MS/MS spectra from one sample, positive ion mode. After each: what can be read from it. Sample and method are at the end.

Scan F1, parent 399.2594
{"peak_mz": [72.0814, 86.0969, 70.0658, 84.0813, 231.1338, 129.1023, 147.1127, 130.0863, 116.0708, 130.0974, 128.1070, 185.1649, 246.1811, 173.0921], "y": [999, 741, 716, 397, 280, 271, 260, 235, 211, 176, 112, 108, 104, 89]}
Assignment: Ion C19H35N4O5+, likely [M+H]+ of C19H34N4O5; structure open. A better scan would help confirm this. Estimated probability 0.72. It comes off at 467 s.

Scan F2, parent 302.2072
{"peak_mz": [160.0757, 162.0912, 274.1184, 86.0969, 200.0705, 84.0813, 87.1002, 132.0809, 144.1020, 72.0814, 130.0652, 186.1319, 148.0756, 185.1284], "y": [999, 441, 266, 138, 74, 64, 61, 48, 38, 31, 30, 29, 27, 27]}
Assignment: Ion C14H28N3O4+, likely [M+H]+ of C14H27N3O4; structure open. A better scan would help confirm this. Estimated probability 0.86. It comes off at 461 s.

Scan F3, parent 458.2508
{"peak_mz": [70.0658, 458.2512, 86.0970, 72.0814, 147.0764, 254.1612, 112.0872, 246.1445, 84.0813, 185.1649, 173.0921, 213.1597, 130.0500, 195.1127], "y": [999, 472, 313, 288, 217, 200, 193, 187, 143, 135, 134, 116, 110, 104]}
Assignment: Tentatively NC(N)=NCCCC(N)C(=O)N1CCCC1C(=O)NC(Cc1c[nH]c2ccccc12)C(=O)O or a related isomer (C22H31N7O4, [M+H]+). Class: Carboxylic acids and derivatives. Estimated probability 0.51. It comes off at 453 s.
Candidates for C22H31N7O4 [M+H]+, with the chance of each: 0.51 NC(N)=NCCCC(N)C(=O)N1CCCC1C(=O)NC(Cc1c[nH]c2ccccc12)C(=O)O; 0.49 not listed

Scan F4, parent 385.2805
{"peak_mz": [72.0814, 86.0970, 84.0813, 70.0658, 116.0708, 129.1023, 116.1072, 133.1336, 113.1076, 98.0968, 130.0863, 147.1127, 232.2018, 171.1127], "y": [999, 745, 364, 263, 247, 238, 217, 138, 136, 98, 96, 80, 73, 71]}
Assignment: Fragments with one fitting formula: 133.1336 C6H17N2O+, 129.1023 C6H13N2O+, 116.1072 C6H14NO+, 116.0708 C5H10NO2+, 113.1076 C6H13N2+, 98.0968 C6H12N+, 86.0970 C5H12N+, 84.0813 C5H10N+. It comes off at 464 s.

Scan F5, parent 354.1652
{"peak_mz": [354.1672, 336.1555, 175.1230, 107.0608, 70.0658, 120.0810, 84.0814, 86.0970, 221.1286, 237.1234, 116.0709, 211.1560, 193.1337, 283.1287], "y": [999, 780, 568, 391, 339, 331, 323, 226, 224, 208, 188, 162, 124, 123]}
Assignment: Ion formula probably C16H24N3O6+. A better scan would help confirm this. Estimated probability 0.52. It comes off at 460 s.
Candidates for C16H23N3O6 [M+H]+, with the chance of each: 0.23 Thr-Ser-Phe, CC(O)C(N)C(=O)NC(CO)C(=O)NC(Cc1ccccc1)C(=O)O; 0.77 not listed

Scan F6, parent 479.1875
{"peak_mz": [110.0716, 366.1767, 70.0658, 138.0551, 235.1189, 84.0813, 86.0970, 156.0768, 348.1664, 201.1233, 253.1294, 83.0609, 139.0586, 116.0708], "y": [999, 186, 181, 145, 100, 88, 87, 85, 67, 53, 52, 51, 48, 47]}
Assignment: Composition C19H31N2O12+; not identified further. A better scan would help confirm this. It comes off at 442 s.

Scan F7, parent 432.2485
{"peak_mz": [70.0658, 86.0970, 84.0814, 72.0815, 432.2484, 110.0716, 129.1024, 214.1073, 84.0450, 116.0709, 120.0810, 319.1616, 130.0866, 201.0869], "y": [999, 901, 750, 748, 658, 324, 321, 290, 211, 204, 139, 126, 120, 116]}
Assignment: Fragments with one fitting formula: 130.0866 C6H12NO2+, 129.1024 C6H13N2O+, 120.0810 C8H10N+, 116.0709 C5H10NO2+, 110.0716 C5H8N3+, 86.0970 C5H12N+, 84.0814 C5H10N+, 84.0450 C4H6NO+. It comes off at 450 s.

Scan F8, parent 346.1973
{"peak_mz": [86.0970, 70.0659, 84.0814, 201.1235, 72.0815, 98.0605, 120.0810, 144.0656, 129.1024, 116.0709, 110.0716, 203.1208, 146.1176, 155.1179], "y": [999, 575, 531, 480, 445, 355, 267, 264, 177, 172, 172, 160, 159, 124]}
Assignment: Ion formula probably C15H28N3O6+. Estimated probability 0.60. It comes off at 465 s.
Candidates for C15H27N3O6 [M+H]+, with the chance of each: 0.20 Leu-Asp-Val, CC(C)CC(N)C(=O)NC(CC(=O)O)C(=O)NC(C(=O)O)C(C)C; 0.08 Asp-Leu-Val, CC(C)CC(NC(=O)C(N)CC(=O)O)C(=O)NC(C(=O)O)C(C)C; 0.07 Asp-Ile-Val, CCC(C)C(NC(=O)C(N)CC(=O)O)C(=O)NC(C(=O)O)C(C)C; 0.06 Ile-Asp-Val, CCC(C)C(N)C(=O)NC(CC(=O)O)C(=O)NC(C(=O)O)C(C)C; 0.59 not listed

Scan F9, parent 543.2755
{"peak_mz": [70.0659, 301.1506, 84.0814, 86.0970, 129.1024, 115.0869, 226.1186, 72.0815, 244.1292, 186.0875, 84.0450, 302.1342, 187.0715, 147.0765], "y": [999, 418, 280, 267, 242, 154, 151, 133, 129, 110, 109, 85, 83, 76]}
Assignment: Ion formula probably C23H39N6O9+. A better scan would help confirm this. Estimated probability 0.66. It comes off at 444 s.

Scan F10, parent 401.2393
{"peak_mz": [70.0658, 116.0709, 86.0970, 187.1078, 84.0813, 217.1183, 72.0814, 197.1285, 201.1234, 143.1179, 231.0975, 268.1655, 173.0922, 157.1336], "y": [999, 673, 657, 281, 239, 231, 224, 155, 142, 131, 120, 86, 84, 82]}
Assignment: Ion C18H33N4O6+, likely [M+H]+ of C18H32N4O6; structure open. A better scan would help confirm this. Estimated probability 0.90. It comes off at 452 s.

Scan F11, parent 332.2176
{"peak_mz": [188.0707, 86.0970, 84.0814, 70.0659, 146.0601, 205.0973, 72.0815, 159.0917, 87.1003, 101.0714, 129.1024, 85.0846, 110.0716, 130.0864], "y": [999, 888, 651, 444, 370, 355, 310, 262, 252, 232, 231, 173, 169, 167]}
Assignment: Composition C15H30N3O5+; not identified further. Class: Carboxylic acids and derivatives. A better scan would help confirm this. Estimated probability 0.97. It comes off at 467 s.

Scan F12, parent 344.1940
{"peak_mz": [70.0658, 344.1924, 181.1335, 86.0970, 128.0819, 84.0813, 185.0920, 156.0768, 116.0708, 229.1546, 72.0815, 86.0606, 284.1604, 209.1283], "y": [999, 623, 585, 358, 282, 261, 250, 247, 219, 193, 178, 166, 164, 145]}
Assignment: Fragments with one fitting formula: 156.0768 C6H10N3O2+, 128.0819 C5H10N3O+, 116.0708 C5H10NO2+, 86.0970 C5H12N+, 86.0606 C4H8NO+, 84.0813 C5H10N+. It comes off at 462 s.

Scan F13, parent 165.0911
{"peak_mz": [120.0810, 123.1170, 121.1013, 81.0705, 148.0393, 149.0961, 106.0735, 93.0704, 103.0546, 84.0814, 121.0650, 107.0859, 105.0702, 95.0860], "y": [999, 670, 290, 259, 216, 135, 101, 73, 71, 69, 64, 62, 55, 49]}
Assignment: Losses from the precursor: CO2 to 121.1013. Fragments with one fitting formula: 149.0961 C10H13O+, 121.1013 C9H13+, 121.0650 C8H9O+, 120.0810 C8H10N+, 103.0546 C8H7+, 93.0704 C7H9+, 84.0814 C5H10N+, 81.0705 C6H9+. It comes off at 470 s.

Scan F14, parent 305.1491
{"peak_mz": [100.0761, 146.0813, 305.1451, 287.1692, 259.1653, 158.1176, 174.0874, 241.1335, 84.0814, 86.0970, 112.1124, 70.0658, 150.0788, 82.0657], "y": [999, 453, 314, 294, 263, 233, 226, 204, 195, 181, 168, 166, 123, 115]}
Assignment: Fragment formulas: 241.1335 C15H17N2O+, 158.1176 C8H16NO2+, 146.0813 C6H12NO3+, 100.0761 C5H10NO+, 86.0970 C5H12N+, 84.0814 C5H10N+. Ion formula probably C16H21N2O4+. Estimated probability 0.82. It comes off at 467 s.

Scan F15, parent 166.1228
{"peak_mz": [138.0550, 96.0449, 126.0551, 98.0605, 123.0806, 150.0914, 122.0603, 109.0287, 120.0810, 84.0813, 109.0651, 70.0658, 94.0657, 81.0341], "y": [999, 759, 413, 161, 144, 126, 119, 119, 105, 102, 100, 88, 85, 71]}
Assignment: Composition C10H16NO+; not identified further. May be an in-source fragment. Estimated probability 0.91. It comes off at 435 s.

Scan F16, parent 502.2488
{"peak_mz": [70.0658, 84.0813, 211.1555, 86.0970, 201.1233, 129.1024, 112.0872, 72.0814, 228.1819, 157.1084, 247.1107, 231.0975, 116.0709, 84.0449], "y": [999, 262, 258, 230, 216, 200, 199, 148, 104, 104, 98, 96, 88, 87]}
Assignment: Ion formula probably C21H36N5O9+. A better scan would help confirm this. Estimated probability 0.59. It comes off at 443 s.

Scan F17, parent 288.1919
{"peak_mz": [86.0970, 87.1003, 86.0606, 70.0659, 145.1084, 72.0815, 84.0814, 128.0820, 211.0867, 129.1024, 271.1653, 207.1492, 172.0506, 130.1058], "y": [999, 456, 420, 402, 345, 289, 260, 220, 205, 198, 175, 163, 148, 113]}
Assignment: Ion C13H26N3O4+, likely [M+H]+ of C13H25N3O4; structure open. Estimated probability 0.83. It comes off at 461 s.
Candidates for C13H25N3O4 [M+H]+, with the chance of each: 0.14 Ile-Gly-Val, CCC(C)C(N)C(=O)NCC(=O)NC(C(=O)O)C(C)C; 0.08 Gly-Val-Ile, CCC(C)C(NC(=O)C(NC(=O)CN)C(C)C)C(=O)O; 0.08 Gly-Ile-Val, CCC(C)C(NC(=O)CN)C(=O)NC(C(=O)O)C(C)C; 0.08 Val-Gly-Ile, CCC(C)C(NC(=O)CNC(=O)C(N)C(C)C)C(=O)O; 0.62 not listed

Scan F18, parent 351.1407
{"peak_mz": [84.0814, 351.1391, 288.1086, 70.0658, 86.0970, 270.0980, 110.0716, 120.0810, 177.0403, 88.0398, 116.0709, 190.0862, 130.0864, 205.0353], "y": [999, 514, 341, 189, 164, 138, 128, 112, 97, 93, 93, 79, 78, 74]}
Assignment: Candidate ion formulas, none certain: C14H27N2O4S2+ (score 0.34, explains 85%). Fragments with one fitting formula: 130.0864 C6H12NO2+, 120.0810 C8H10N+, 116.0709 C5H10NO2+, 110.0716 C5H8N3+, 88.0398 C3H6NO2+, 86.0970 C5H12N+, 84.0814 C5H10N+. It comes off at 466 s.

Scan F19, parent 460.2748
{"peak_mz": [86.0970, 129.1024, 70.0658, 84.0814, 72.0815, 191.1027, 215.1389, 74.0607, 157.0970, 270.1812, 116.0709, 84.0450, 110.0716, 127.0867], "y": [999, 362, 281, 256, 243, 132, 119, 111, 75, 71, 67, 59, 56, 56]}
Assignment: Fragment formulas: 129.1024 C6H13N2O+, 86.0970 C5H12N+, 84.0814 C5H10N+, 70.0658 C4H8N+. Ion formula probably C20H38N5O7+. Estimated probability 0.68. It comes off at 462 s.

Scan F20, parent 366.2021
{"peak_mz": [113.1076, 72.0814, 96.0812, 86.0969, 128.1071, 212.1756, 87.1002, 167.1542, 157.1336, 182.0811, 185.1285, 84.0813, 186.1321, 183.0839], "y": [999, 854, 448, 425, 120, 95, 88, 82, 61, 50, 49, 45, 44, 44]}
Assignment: Ion formula probably C18H28N3O5+. Estimated probability 0.74. It comes off at 461 s.

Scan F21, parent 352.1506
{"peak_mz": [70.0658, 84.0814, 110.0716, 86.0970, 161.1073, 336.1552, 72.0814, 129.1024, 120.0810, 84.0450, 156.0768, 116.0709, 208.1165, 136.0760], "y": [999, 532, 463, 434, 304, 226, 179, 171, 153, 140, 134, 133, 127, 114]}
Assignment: Fragments with one fitting formula: 161.1073 C10H13N2+, 156.0768 C6H10N3O2+, 129.1024 C6H13N2O+, 120.0810 C8H10N+, 110.0716 C5H8N3+, 86.0970 C5H12N+, 84.0814 C5H10N+, 84.0450 C4H6NO+. It comes off at 436 s.

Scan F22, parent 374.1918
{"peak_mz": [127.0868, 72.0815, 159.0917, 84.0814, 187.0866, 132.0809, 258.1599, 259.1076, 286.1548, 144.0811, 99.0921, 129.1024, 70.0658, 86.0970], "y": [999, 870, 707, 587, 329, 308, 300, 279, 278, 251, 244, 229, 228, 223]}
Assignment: Fragments with one fitting formula: 159.0917 C10H11N2+, 144.0811 C10H10N+, 132.0809 C9H10N+, 129.1024 C6H13N2O+, 127.0868 C6H11N2O+, 99.0921 C5H11N2+, 86.0970 C5H12N+, 84.0814 C5H10N+. It comes off at 469 s.

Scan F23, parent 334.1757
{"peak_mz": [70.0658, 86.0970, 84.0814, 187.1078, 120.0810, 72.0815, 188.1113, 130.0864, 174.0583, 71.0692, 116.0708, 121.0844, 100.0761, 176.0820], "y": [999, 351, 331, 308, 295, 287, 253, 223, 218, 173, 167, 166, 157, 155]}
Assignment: Assigned ions: 187.1078 C8H15N2O3+, 86.0970 C5H12N+, 84.0814 C5H10N+, 70.0658 C4H8N+. Ion formula probably C17H24N3O4+. Estimated probability 0.65. It comes off at 470 s.

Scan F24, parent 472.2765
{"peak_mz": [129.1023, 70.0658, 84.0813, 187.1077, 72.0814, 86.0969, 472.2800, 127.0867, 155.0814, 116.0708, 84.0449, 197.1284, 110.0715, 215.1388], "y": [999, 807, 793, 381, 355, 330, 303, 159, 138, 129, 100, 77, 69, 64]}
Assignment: Peaks explained: 187.1077 C8H15N2O3+, 129.1023 C6H13N2O+, 84.0813 C5H10N+, 70.0658 C4H8N+. Ion formula probably C21H38N5O7+. Estimated probability 0.54. It comes off at 454 s.

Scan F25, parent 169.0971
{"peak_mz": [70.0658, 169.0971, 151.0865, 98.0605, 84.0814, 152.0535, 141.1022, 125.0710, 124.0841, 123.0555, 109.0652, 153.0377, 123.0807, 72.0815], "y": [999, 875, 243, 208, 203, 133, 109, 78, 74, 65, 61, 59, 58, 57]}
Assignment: Assigned ions: 151.0865 C8H11N2O+, 98.0605 C5H8NO+, 84.0814 C5H10N+, 70.0658 C4H8N+. [M+H]+ of C8H12N2O2; best candidate, uncertain: Cyclo(-Ala-Pro), CC1N=C(O)C2CCCN2C1=O. Estimated probability 0.50. It comes off at 447 s.
Candidates for C8H12N2O2 [M+H]+, with the chance of each: 0.50 Cyclo(-Ala-Pro), CC1N=C(O)C2CCCN2C1=O; 0.03 N-ethenyl-N-[2-[ethenyl(formyl)amino]ethyl]formamide, C=CN(C=O)CCN(C=C)C=O; 0.03 3-[2-[[(Z)-3-oxoprop-1-enyl]amino]ethylamino]prop-2-enal, O=CC=CNCCNC=CC=O; 0.44 not listed

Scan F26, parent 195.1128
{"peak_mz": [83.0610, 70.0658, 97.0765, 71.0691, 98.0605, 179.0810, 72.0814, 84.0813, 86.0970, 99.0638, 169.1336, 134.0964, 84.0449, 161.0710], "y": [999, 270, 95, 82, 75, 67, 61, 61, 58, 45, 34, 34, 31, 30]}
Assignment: Ion formula probably C10H15N2O2+. Estimated probability 0.81. It comes off at 463 s.

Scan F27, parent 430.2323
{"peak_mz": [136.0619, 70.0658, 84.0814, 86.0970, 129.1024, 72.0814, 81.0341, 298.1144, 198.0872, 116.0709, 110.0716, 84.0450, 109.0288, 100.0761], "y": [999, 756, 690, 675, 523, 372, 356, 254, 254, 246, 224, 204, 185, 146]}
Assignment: Fragments with one fitting formula: 136.0619 C5H6N5+, 129.1024 C6H13N2O+, 116.0709 C5H10NO2+, 110.0716 C5H8N3+, 86.0970 C5H12N+, 84.0814 C5H10N+, 84.0450 C4H6NO+, 81.0341 C5H5O+. It comes off at 442 s.

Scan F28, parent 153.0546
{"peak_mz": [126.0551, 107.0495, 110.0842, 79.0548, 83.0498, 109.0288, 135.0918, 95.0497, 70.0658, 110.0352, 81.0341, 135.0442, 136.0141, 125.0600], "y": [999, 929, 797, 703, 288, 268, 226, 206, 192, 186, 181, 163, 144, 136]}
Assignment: Losses from the precursor: H2O to 135.0442, CO to 125.0600, CH2O2 to 107.0495, C2H2O3 to 79.0548. Fragments with one fitting formula: 125.0600 C7H9O2+, 110.0352 C4H4N3O+, 109.0288 C6H5O2+, 107.0495 C7H7O+, 95.0497 C6H7O+, 83.0498 C5H7O+, 81.0341 C5H5O+, 79.0548 C6H7+. It comes off at 456 s.

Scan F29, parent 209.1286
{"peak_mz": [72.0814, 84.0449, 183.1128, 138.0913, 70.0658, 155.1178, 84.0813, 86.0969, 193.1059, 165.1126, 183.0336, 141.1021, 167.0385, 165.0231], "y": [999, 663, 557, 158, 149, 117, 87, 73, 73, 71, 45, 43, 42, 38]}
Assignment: Ion formula probably C11H17N2O2+. Estimated probability 0.82. It comes off at 460 s.

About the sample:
Organism: Streptomyces cattleya
Mass spectrometer: Q Exactive
Sample: genotype: wild type; medium: R5A; extract: methanol
Data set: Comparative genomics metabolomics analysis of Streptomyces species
